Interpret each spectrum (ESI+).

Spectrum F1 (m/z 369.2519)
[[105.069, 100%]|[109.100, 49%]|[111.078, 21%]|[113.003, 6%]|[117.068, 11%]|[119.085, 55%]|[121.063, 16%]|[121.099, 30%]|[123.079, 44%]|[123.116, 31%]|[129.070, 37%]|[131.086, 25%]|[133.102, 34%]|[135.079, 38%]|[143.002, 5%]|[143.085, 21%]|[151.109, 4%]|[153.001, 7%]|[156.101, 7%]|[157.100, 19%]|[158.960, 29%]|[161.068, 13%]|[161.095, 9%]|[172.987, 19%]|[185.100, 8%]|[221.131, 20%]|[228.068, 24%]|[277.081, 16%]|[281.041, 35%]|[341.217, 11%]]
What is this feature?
Low-mass fragments fit 143.085 C11H11+, 131.086 C10H11+, 129.070 C10H9+, 123.116 C9H15+, 119.085 C9H11+. Formula candidates: C23H33N2O2+ (74% of fragment height). Elutes at 9.0 min.

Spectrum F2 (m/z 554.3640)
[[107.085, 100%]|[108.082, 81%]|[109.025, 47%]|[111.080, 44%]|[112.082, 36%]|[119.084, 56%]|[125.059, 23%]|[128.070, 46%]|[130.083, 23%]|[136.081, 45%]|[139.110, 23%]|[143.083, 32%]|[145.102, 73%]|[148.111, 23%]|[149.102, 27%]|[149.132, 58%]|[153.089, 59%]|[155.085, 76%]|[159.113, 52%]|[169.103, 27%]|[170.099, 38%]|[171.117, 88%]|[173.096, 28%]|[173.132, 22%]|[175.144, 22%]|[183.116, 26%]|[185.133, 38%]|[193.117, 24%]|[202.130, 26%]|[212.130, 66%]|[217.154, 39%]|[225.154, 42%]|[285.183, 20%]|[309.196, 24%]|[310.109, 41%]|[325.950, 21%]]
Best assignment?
Low-mass fragments fit 171.117 C13H15+, 145.102 C11H13+. Elutes at 9.7 min.

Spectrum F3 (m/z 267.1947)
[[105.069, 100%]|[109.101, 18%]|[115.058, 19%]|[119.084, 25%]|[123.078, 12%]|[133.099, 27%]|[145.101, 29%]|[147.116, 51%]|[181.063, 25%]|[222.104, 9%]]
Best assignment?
Tentative composition C16H27O3+. Elutes at 9.7 min.
Ranked candidates for C16H26O3 [M+H]+: 0.16 CCC1OCC2(COC(C)=O)C(C)C=C(C)C1C2C | 0.84 none of these
Peak assignments: 105.069 = C8H9+ | 109.101 = C8H13+ | 119.084 = C9H11+ | 145.101 = C11H13+ | 147.116 = C11H15+

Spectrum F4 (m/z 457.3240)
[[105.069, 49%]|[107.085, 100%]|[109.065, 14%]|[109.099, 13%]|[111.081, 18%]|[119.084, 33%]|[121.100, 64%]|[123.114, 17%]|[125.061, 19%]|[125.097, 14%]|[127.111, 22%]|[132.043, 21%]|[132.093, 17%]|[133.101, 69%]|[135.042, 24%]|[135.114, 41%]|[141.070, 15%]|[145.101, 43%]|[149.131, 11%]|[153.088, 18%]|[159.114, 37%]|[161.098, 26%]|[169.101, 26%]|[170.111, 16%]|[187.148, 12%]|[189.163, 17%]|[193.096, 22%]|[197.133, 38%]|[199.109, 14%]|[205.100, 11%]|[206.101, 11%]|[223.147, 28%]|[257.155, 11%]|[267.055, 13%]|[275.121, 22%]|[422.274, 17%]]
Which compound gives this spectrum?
Low-mass fragments fit 169.101 C13H13+, 145.101 C11H13+, 141.070 C11H9+, 125.097 C8H13O+, 111.081 C7H11O+, 107.085 C8H11+, 105.069 C8H9+. Elutes at 10.1 min.

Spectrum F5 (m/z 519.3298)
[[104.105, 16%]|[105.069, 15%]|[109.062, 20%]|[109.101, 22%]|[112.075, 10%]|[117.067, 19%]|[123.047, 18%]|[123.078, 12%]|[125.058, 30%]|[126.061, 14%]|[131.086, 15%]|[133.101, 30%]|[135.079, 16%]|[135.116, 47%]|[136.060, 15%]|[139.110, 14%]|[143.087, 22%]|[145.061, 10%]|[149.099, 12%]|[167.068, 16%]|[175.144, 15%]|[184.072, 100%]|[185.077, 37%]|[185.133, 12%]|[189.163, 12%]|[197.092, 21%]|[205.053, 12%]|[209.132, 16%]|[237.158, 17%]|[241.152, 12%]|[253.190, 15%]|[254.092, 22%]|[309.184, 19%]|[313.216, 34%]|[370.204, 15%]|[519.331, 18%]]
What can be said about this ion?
Low-mass fragments fit 131.086 C10H11+, 109.101 C8H13+, 104.105 C5H14NO+. Elutes at 10.2 min.

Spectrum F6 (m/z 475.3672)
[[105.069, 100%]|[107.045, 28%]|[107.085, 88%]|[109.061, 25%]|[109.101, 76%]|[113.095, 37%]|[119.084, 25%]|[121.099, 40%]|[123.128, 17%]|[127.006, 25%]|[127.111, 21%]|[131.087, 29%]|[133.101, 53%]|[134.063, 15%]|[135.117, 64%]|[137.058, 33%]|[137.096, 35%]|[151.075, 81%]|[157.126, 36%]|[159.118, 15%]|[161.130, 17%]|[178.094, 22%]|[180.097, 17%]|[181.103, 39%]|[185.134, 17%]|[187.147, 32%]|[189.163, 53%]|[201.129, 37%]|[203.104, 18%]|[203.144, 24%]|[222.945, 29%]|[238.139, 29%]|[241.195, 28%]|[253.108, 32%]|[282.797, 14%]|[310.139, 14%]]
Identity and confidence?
Low-mass fragments fit 135.117 C10H15+, 109.101 C8H13+, 107.085 C8H11+, 105.069 C8H9+. Elutes at 11.1 min.

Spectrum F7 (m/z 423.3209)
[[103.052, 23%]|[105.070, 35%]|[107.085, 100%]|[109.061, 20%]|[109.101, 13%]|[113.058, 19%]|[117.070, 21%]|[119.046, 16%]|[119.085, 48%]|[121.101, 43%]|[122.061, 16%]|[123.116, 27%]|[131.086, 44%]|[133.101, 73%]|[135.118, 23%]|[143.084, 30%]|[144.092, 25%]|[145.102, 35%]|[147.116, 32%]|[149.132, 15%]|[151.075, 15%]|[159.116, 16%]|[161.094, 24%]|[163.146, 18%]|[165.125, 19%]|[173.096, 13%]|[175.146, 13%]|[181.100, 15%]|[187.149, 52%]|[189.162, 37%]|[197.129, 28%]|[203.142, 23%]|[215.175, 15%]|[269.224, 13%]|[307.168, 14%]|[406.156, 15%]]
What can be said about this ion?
Formula candidates: C24H43N2O4+ (100% of fragment height). Top candidate: [M+H]+ of C24H42N2O4. Under C24H43N2O4+: assigned ions: 215.175 C11H23N2O2+, 203.142 C14H19O+, 197.129 C10H17N2O2+, 189.162 C14H21+, 187.149 C14H19+, 181.100 C14H13+, 173.096 C12H13O+, 165.125 C11H17O+, 161.094 C11H13O+, 159.116 C12H15+, 151.075 C9H11O2+, 149.132 C11H17+, 147.116 C11H15+, 145.102 C11H13+, 143.084 C11H11+, 135.118 C10H15+, 131.086 C10H11+, 123.116 C9H15+, 119.085 C9H11+, 117.070 C9H9+, 113.058 C6H9O2+, 109.101 C8H13+, 109.061 C2H9N2O3+, 107.085 C8H11+, 105.070 C8H9+, 103.052 C8H7+. Elutes at 11.1 min.

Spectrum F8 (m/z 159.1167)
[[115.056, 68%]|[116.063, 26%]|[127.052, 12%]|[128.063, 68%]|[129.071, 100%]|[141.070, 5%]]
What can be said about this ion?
The ion is C12H15+. Elutes at 11.8 min.

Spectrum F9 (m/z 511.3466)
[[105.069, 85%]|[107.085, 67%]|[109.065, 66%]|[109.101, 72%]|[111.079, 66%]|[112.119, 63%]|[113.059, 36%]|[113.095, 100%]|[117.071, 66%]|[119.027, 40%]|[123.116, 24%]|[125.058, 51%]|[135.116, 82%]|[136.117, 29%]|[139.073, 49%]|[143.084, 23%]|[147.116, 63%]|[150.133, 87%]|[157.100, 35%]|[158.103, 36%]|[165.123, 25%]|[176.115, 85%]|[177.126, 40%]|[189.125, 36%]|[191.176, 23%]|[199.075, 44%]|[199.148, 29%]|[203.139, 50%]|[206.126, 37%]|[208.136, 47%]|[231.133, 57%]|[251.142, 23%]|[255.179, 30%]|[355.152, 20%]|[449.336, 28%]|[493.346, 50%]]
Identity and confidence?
Low-mass fragments fit 157.100 C12H13+, 123.116 C9H15+, 109.101 C8H13+, 105.069 C8H9+. Elutes at 11.9 min.

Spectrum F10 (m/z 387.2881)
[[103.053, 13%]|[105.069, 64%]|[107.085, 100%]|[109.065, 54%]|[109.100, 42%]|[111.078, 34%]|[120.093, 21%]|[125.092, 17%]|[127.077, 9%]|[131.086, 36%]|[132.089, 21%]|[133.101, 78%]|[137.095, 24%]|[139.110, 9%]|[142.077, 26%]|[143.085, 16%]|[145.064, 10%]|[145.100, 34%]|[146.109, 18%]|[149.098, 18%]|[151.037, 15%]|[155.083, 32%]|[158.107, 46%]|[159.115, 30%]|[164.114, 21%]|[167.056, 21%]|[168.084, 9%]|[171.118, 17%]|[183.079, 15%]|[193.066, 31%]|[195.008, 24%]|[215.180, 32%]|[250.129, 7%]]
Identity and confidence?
Tentative composition C25H39O3+. Elutes at 12.0 min.
Peak assignments: 103.053 = C8H7+ | 105.069 = C8H9+ | 107.085 = C8H11+ | 109.065 = C7H9O+ | 109.100 = C8H13+ | 131.086 = C10H11+ | 137.095 = C9H13O+ | 143.085 = C11H11+ | 145.064 = C10H9O+ | 145.100 = C11H13+ | 151.037 = C8H7O3+ | 159.115 = C12H15+ | 171.118 = C13H15+ | 183.079 = C13H11O+ | 215.180 = C16H23+

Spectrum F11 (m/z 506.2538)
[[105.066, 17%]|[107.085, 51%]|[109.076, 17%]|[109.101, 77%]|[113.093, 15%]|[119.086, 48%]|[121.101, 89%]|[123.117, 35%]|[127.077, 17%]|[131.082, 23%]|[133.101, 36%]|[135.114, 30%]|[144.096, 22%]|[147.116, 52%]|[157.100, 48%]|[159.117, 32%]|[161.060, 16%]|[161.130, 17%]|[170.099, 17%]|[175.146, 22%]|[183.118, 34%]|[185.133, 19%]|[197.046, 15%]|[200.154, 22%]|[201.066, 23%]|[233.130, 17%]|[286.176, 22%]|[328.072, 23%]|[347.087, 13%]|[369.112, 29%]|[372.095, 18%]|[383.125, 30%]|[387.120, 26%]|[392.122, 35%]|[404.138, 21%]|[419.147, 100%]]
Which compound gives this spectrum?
Low-mass fragments fit 159.117 C12H15+, 147.116 C11H15+, 123.117 C9H15+, 119.086 C9H11+, 109.101 C8H13+, 109.076 C6H9N2+. Elutes at 12.1 min.

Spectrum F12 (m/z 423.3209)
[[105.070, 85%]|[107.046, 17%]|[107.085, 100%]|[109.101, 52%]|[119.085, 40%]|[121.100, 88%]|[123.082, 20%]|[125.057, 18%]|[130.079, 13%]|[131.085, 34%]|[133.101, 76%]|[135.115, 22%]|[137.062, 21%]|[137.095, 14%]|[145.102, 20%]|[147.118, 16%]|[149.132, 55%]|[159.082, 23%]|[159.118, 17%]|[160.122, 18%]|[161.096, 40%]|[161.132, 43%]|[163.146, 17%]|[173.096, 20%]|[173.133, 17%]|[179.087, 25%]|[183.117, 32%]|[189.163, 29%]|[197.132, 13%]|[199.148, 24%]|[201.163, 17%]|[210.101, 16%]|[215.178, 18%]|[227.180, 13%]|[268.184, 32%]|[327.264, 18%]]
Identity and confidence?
Low-mass fragments fit 173.133 C13H17+, 161.132 C12H17+, 149.132 C11H17+, 145.102 C11H13+, 131.085 C10H11+, 119.085 C9H11+, 109.101 C8H13+, 105.070 C8H9+. Elutes at 12.6 min.

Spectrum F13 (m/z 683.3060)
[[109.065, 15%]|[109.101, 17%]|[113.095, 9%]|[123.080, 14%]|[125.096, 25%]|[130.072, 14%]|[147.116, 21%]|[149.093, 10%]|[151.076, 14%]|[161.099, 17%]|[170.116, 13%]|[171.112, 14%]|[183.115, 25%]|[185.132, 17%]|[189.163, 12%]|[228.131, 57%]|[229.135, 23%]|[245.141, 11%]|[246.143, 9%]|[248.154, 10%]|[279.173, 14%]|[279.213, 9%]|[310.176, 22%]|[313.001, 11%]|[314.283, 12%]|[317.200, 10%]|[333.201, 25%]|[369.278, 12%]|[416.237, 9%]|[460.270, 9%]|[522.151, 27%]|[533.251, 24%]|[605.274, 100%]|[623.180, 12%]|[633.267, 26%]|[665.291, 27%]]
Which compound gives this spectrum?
Tentative composition C38H43N4O8+. Elutes at 14.0 min.
Peak assignments: 109.065 = C7H9O+ | 109.101 = C8H13+ | 113.095 = C7H13O+ | 123.080 = C8H11O+ | 125.096 = C8H13O+ | 147.116 = C11H15+ | 151.076 = C9H11O2+ | 170.116 = C9H16NO2+ | 171.112 = C8H15N2O2+ | 183.115 = C14H15+ | 185.132 = C14H17+ | 189.163 = C14H21+ | 246.143 = C10H20N3O4+ | 279.173 = C20H23O+ | 310.176 = C15H24N3O4+ | 317.200 = C22H25N2+ | 333.201 = C15H29N2O6+ | 522.151 = C31H24NO7+ | 605.274 = C36H37N4O5+ (loss of C2H6O3) | 633.267 = C37H37N4O6+ (loss of CH6O2) | 665.291 = C38H41N4O7+ (loss of H2O)

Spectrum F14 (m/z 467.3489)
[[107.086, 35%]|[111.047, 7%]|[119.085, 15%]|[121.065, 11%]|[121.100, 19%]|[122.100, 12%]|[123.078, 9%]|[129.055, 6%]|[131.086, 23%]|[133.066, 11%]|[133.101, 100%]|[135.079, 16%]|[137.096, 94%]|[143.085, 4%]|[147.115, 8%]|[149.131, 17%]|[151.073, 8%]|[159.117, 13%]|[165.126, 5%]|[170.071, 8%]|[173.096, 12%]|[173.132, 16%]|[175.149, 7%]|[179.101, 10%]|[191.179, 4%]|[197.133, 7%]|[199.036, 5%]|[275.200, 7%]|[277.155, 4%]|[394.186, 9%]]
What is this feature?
Tentative composition C31H47O3+. This spectrum alone may not be enough to confirm it. Elutes at 14.2 min.
Peak assignments: 107.086 = C8H11+ | 119.085 = C9H11+ | 121.065 = C8H9O+ | 129.055 = C6H9O3+ | 131.086 = C10H11+ | 133.066 = C9H9O+ | 135.079 = C9H11O+ | 137.096 = C9H13O+ | 143.085 = C11H11+ | 147.115 = C11H15+ | 149.131 = C11H17+ | 159.117 = C12H15+ | 165.126 = C11H17O+ | 173.096 = C12H13O+ | 173.132 = C13H17+ | 175.149 = C13H19+ | 191.179 = C14H23+ | 197.133 = C15H17+ | 275.200 = C18H27O2+

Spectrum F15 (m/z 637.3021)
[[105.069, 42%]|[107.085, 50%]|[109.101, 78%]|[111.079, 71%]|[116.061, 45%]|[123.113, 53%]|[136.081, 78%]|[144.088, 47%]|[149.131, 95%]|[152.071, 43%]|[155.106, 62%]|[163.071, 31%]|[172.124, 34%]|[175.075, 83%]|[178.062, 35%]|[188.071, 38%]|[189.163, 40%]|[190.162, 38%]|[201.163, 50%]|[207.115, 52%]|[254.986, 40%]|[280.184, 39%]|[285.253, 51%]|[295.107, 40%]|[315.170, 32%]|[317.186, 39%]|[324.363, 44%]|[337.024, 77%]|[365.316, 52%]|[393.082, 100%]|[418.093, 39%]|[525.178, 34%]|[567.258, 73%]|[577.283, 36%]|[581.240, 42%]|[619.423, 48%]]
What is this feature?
Precursor loses C4H8 to 581.240, C2H4O2 to 577.283. Low-mass fragments fit 152.071 C8H10NO2+, 109.101 C8H13+, 105.069 C8H9+. Elutes at 14.4 min.

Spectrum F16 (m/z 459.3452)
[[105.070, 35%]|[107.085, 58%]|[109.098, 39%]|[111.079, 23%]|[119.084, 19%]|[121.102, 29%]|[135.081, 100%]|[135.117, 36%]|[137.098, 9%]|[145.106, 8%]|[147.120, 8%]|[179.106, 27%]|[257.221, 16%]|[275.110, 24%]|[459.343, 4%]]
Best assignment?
Tentative composition C29H47O4+. Elutes at 16.4 min.
Ranked candidates for C29H46O4 [M+H]+: 0.11 C=C1C(=CC=C2CCCC3(C)C2CCC3C(C)CCCC(C)(C)O)CC(O)C2(COC2)C1O | 0.89 none of these
Peak assignments: 105.070 = C8H9+ | 107.085 = C8H11+ | 119.084 = C9H11+ | 135.081 = C9H11O+ | 135.117 = C10H15+ | 179.106 = C11H15O2+ | 459.343 = precursor

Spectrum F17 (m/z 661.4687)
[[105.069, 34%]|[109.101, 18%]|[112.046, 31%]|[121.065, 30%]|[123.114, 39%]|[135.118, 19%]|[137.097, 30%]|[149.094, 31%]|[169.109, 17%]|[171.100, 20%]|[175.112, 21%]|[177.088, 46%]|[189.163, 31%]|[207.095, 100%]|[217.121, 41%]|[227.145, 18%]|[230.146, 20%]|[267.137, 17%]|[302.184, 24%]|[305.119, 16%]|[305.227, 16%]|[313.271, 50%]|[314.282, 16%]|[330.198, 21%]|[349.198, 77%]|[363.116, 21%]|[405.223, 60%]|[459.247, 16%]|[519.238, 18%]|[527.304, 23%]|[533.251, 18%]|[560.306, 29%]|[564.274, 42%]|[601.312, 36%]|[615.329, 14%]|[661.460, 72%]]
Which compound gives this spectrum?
Low-mass fragments fit 121.065 C8H9O+, 109.101 C8H13+. Elutes at 16.4 min.

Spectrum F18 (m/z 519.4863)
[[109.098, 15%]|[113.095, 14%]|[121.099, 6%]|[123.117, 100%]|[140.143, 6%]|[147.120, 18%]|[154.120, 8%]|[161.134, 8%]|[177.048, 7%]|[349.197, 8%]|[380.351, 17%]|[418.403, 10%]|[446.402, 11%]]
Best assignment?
Low-mass fragments fit 140.143 C9H18N+, 123.117 C9H15+. Formula candidates: C33H63N2O2+ (52% of fragment height). Elutes at 23.9 min.

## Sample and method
Sample origin: Oldenlandia diffusa
Mass spectrometer: 6545 Q-TOF LC/MS
Preparation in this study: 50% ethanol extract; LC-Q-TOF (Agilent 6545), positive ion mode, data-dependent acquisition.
Extract: 50% ethanol
Material: herbal medicine (traditional Chinese medicine) extract
Project: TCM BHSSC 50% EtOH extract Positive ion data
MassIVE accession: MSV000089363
